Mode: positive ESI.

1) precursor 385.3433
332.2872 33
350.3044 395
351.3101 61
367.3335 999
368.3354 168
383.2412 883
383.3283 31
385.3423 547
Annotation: Tentative composition C22H45N2O3+. (p = 0.72). Observed at 5.3 min.
Peaks: 350.3044 C22H40NO2+; 367.3335 C22H43N2O2+; 385.3423 precursor

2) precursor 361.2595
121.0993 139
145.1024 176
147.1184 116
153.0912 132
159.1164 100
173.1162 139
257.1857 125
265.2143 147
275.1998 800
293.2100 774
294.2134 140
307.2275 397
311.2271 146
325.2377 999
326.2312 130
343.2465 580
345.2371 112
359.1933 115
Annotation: Tentative composition C19H37O6+. (p = 0.81). Observed at 5.3 min.
Peaks: 145.1024 C11H13+; 153.0912 C9H13O2+; 159.1164 C12H15+; 173.1162 C9H17O3+; 265.2143 C17H29O2+; 275.1998 C18H27O2+; 293.2100 C18H29O3+; 307.2275 C19H31O3+; 325.2377 C19H33O4+; 343.2465 C19H35O5+

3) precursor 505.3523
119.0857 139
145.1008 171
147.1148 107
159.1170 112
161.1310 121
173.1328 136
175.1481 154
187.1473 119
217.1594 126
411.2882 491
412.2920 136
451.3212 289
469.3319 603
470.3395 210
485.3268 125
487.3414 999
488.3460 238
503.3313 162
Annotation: Likely formula C30H48O6 ([M+H]+, ion C30H49O6+). (p = 0.86). Observed at 5.3 min.
Peaks: 119.0857 C9H11+; 145.1008 C11H13+; 159.1170 C12H15+; 173.1328 C13H17+; 175.1481 C13H19+; 187.1473 C14H19+; 217.1594 C15H21O+; 411.2882 C27H39O3+; 451.3212 C30H43O3+; 469.3319 C30H45O4+; 470.3395 C30H46O4+•; 487.3414 C30H47O5+

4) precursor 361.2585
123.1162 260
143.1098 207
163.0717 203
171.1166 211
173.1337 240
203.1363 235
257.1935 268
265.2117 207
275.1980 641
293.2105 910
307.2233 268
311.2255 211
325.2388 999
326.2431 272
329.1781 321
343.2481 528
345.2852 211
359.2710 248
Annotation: Tentative composition C19H37O6+. This scan alone may not settle the call. Observed at 5.3 min.

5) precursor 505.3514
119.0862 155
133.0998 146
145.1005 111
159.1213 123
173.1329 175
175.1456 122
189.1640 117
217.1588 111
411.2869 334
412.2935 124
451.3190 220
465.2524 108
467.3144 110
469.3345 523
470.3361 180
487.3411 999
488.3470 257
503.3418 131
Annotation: Likely formula C30H48O6 ([M+H]+, ion C30H49O6+). (p = 0.84). Observed at 5.3 min.
Peaks: 119.0862 C9H11+; 145.1005 C11H13+; 173.1329 C13H17+; 189.1640 C14H21+; 217.1588 C15H21O+; 411.2869 C27H39O3+; 451.3190 C30H43O3+; 469.3345 C30H45O4+; 487.3411 C30H47O5+

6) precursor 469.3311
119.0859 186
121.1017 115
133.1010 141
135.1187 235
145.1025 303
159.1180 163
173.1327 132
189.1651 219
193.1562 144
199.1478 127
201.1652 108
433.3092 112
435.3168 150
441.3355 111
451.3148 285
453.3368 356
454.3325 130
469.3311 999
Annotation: The ion is C30H45O4+. Observed at 5.4 min.

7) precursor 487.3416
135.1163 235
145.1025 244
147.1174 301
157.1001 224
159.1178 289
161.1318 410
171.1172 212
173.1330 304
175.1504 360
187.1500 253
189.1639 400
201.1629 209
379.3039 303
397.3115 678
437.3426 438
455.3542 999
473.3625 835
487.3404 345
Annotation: The ion is C30H47O5+. (p = 1.00). Observed at 5.4 min.
Peaks: 135.1163 C10H15+; 147.1174 C11H15+; 157.1001 C12H13+; 159.1178 C12H15+; 161.1318 C12H17+; 171.1172 C13H15+; 173.1330 C13H17+; 189.1639 C14H21+; 201.1629 C15H21+; 397.3115 C27H41O2+; 487.3404 precursor

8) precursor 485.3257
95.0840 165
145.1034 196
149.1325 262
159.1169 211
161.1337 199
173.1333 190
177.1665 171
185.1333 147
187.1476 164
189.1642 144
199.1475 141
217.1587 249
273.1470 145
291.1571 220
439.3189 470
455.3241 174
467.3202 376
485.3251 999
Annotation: Likely formula C30H44O5 ([M+H]+, ion C30H45O5+). (p = 0.77). Observed at 5.4 min.
Peaks: 149.1325 C11H17+; 159.1169 C12H15+; 161.1337 C12H17+; 173.1333 C13H17+; 185.1333 C14H17+; 187.1476 C14H19+; 189.1642 C14H21+; 199.1475 C15H19+; 217.1587 C15H21O+; 273.1470 C17H21O3+; 291.1571 C17H23O4+; 439.3189 C29H43O3+; 485.3251 precursor
Structure candidates for C30H44O5 [M+H]+, most likely first: C=C(C)C1CCC2(C(=O)O)CCC3(C(=O)O)C(CCC4C5(C)CCC(=O)C(C)(C)C5CCC43C)C12 0.32; something else 0.68

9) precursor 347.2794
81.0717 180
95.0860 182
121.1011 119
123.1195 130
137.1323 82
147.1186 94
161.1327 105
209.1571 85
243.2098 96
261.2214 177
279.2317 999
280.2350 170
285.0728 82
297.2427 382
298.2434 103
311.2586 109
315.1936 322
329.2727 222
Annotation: Tentative composition C19H39O5+. Class: Fatty Acyls. (p = 0.83). Observed at 5.4 min.
Peaks: 95.0860 C7H11+; 121.1011 C9H13+; 137.1323 C10H17+; 161.1327 C12H17+; 243.2098 C18H27+; 261.2214 C18H29O+; 279.2317 C18H31O2+; 297.2427 C18H33O3+; 311.2586 C19H35O3+
Structure candidates for C19H38O5 [M+H]+, most likely first: methyl 9,10,12-trihydroxyoctadecanoate, CCCCCCC(O)CC(O)C(O)CCCCCCCC(=O)OC 0.10; methyl 9,10,18-trihydroxyoctadecanoate, COC(=O)CCCCCCCC(O)C(O)CCCCCCCCO 0.08; methyl 9,10,11-trihydroxyoctadecanoate, CCCCCCCC(O)C(O)C(O)CCCCCCCC(=O)OC 0.05; methyl 11,12,13-trihydroxyoctadecanoate, CCCCCC(O)C(O)C(O)CCCCCCCCCC(=O)OC 0.05; something else 0.72

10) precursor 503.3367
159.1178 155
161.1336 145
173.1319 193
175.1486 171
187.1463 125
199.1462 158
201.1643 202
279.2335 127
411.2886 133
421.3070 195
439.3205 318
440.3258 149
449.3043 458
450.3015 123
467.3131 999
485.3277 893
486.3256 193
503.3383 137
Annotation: Likely formula C30H46O6 ([M+H]+, ion C30H47O6+). (p = 0.87). Observed at 5.5 min.
Peaks: 159.1178 C12H15+; 161.1336 C12H17+; 173.1319 C13H17+; 175.1486 C13H19+; 201.1643 C15H21+; 279.2335 C18H31O2+; 411.2886 C27H39O3+; 421.3070 C29H41O2+; 439.3205 C29H43O3+; 449.3043 C30H41O3+; 467.3131 C30H43O4+; 485.3277 C30H45O5+; 503.3383 precursor

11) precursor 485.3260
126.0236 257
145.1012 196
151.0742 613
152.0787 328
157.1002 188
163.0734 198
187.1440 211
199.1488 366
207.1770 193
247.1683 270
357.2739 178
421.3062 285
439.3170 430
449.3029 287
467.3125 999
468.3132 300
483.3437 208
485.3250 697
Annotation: The ion is C30H45O5+. Observed at 5.5 min.

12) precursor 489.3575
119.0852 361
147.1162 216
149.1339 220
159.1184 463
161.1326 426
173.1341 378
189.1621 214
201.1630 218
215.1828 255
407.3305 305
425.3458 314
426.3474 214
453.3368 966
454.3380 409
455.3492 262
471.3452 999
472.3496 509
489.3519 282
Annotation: Likely Asiatic Acid, CC1CCC2(C(=O)O)CCC3(C)C(=CCC4C5(C)CC(O)C(O)C(C)(CO)C5CCC43C)C2C1C or a close isomer (C30H48O5, [M+H]+). (p = 0.80). Observed at 5.5 min.
Peaks: 119.0852 C9H11+; 147.1162 C11H15+; 161.1326 C12H17+; 201.1630 C15H21+; 407.3305 C29H43O+; 426.3474 C29H46O2+•; 453.3368 C30H45O3+; 471.3452 C30H47O4+; 489.3519 precursor
Structure candidates for C30H48O5 [M+H]+, most likely first: Asiatic Acid, CC1CCC2(C(=O)O)CCC3(C)C(=CCC4C5(C)CC(O)C(O)C(C)(CO)C5CCC43C)C2C1C 0.44; bayogenin, CC1(C)CCC2(C(=O)O)CCC3(C)C(=CCC4C5(C)CC(O)C(O)C(C)(CO)C5CCC43C)C2C1 0.06; euscaphic acid, CC1CCC2(C(=O)O)CCC3(C)C(=CCC4C5(C)CC(O)C(O)C(C)(C)C5CCC43C)C2C1(C)O 0.04; CC1(C)CCC2(C(=O)O)CCC3(C)C(=CCC4C5(C)CCC(O)C(CO)(CO)C5CCC43C)C2C1 0.03; something else 0.43

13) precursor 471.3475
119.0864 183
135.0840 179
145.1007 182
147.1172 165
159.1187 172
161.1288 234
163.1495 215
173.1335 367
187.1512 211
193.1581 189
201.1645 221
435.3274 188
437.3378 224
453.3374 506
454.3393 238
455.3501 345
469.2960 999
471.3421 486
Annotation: The ion is C30H47O4+. Observed at 5.5 min.

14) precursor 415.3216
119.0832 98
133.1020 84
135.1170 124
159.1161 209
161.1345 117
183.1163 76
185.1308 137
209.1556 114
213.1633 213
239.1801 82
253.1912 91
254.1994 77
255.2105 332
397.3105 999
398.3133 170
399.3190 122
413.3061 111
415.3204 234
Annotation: Likely formula C27H46O5 ([M+H-2H2O]+, ion C27H43O3+). (p = 0.72). Observed at 5.5 min.
Peaks: 133.1020 C10H13+; 135.1170 C10H15+; 159.1161 C12H15+; 183.1163 C14H15+; 213.1633 C16H21+; 239.1801 C18H23+; 255.2105 C19H27+; 397.3105 C27H41O2+; 415.3204 precursor
Structure candidates, most likely first: CC(CCCC(C)C1CCC2C3=CC=C4CC(O)CCC4(C)C3CCC21C)C(=O)O as [M+H]+ 0.06; CC(CCCC(C)C1C(O)CC2C3C(O)CC4CC(O)CCC4(C)C3CCC21C)C(=O)O as [M+H-2H2O]+ 0.05; CC1CCC(C(C)C2CCC3C4CC=C5CC(O)CCC5(C)C4CCC23C)OC1=O as [M+H]+ 0.05; something else 0.84

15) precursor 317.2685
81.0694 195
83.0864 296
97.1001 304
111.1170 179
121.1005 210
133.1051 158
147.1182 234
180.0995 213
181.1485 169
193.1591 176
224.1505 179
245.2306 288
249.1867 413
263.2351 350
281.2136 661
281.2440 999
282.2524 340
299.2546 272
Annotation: Tentative composition C18H37O4+. Some main peaks are unassigned, so the spectrum may be mixed. Observed at 5.6 min.

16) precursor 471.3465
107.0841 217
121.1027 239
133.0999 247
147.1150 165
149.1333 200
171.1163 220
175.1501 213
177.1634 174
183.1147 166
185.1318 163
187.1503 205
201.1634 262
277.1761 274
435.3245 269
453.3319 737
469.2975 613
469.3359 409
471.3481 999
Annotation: The ion is C30H47O4+. Observed at 5.6 min.

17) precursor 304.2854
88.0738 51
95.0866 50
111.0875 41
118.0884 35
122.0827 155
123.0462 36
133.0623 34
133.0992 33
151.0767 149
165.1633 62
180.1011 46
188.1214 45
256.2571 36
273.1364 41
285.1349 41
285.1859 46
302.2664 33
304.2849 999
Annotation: Tentative composition C17H38NO3+. This scan alone may not settle the call. Observed at 5.6 min.

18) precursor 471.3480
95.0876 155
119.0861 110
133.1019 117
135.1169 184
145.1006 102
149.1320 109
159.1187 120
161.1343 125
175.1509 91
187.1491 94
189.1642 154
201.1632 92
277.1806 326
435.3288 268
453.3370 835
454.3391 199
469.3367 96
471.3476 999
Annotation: Likely formula C30H46O4 ([M+H]+, ion C30H47O4+). (p = 0.72). Observed at 5.7 min.
Peaks: 119.0861 C9H11+; 133.1019 C10H13+; 135.1169 C10H15+; 145.1006 C11H13+; 149.1320 C11H17+; 187.1491 C14H19+; 189.1642 C14H21+; 201.1632 C15H21+; 277.1806 C17H25O3+; 435.3288 C30H43O2+; 453.3370 C30H45O3+; 471.3476 precursor
Structure candidates for C30H46O4 [M+H]+, most likely first: enoxolone, CC1(C(=O)O)CCC2(C)CCC3(C)C(=CC(=O)C4C5(C)CCC(O)C(C)(C)C5CCC43C)C2C1 0.44; CC1(C(=O)O)CCC2(C)CCC3(C)C(C(=O)C=C4C5(C)CCC(O)C(C)(C)C5CCC43C)C2C1 0.10; CC(=CCCC(CO)C1CCC2(C)C3=C(CCC12C)C1(C)CCC(=O)C(C)(C)C1CC3)C(=O)O 0.06; something else 0.40

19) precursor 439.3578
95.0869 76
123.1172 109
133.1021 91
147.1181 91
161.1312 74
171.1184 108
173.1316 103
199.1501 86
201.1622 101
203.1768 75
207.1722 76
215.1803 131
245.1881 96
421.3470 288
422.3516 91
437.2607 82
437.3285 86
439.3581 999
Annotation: The ion is C30H47O2+. Observed at 5.7 min.

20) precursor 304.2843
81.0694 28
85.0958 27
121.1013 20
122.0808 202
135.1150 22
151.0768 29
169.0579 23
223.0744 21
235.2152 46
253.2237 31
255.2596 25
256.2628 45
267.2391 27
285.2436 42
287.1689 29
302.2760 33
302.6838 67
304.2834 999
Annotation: The ion is C17H38NO3+. This scan alone may not settle the call. Observed at 5.8 min.

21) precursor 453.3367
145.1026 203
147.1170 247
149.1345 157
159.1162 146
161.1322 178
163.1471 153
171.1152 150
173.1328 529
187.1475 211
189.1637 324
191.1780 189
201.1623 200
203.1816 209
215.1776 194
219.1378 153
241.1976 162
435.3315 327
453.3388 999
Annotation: The ion is C30H45O3+. Observed at 5.8 min.

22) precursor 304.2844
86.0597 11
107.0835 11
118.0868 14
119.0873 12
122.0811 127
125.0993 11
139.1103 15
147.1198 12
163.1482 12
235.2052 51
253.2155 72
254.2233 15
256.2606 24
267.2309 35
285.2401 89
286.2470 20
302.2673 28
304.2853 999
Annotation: Tentative composition C17H38NO3+. This scan alone may not settle the call. Observed at 5.8 min.

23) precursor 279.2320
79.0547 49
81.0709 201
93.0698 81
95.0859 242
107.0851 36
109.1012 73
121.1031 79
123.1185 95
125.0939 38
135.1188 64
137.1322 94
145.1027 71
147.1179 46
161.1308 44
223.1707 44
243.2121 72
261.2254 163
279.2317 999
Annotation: Likely the lipid FA 18:3 (C18H30O2, [M+H]+). (p = 0.79). Observed at 5.8 min.
Peaks: 79.0547 C6H7+; 81.0709 C6H9+; 93.0698 C7H9+; 95.0859 C7H11+; 107.0851 C8H11+; 109.1012 C8H13+; 137.1322 C10H17+; 147.1179 C11H15+; 223.1707 C14H23O2+; 243.2121 C18H27+; 279.2317 precursor

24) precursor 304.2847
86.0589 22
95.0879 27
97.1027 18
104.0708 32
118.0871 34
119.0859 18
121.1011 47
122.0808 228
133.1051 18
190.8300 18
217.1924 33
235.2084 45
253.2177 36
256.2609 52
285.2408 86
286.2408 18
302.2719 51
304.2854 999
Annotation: Tentative composition C17H38NO3+. (p = 0.66). Observed at 5.8 min.
Peaks: 86.0589 C4H8NO+; 104.0708 C4H10NO2+; 118.0871 C5H12NO2+; 119.0859 C9H11+; 121.1011 C9H13+; 122.0808 C4H12NO3+; 304.2854 precursor

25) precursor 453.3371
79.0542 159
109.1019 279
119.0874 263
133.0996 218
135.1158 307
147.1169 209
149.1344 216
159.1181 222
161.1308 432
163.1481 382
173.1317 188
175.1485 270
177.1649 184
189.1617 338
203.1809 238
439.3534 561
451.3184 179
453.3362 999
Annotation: The ion is C30H45O3+. Observed at 5.9 min.

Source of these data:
Organism or sample type: Mus musculus
Acquired on: maXis
Study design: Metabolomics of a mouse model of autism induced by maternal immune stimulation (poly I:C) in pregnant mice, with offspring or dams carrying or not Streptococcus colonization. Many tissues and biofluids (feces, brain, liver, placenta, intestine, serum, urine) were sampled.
Material: cecum
Treatment: poly I:C, Streptococcus
Title: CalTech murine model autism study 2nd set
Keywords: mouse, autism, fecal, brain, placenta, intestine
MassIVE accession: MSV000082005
